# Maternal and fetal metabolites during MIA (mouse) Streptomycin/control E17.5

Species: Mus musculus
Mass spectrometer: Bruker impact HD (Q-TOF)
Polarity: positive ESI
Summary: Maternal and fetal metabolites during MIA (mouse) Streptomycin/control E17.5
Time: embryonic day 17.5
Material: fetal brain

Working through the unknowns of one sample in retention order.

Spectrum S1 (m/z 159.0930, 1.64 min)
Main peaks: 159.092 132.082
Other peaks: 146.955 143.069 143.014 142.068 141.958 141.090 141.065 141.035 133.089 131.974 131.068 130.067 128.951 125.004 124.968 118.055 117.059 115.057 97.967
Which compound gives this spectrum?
C10H11N2+; most likely C10H10N2 as [M+H]+. No structure assigned. A better scan would help confirm this.
Chance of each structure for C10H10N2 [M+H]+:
1,2,3,4-tetrahydropyrrolo[2,3-b]indole, c1ccc2c3c([nH]c2c1)NCC3, p=0.21
1,5-Naphthalenediamine, Nc1cccc2c(N)cccc12, p=0.06
not listed, p=0.73
Peak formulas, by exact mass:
130.067 C9H8N+ (CH3N lost)
132.082 C9H10N+ (HCN lost)
159.092 precursor

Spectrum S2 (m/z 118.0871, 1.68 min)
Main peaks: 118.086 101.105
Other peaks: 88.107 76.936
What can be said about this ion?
Tentative composition C5H12NO2+.

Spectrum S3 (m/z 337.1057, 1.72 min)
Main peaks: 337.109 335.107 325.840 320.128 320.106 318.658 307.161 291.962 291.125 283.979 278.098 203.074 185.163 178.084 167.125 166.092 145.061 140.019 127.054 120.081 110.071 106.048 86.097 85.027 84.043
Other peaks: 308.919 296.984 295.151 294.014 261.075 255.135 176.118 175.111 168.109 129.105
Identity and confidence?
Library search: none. No confident formula. Small ions: 145.061 C5H9N2O3+, 86.097 C5H12N+.
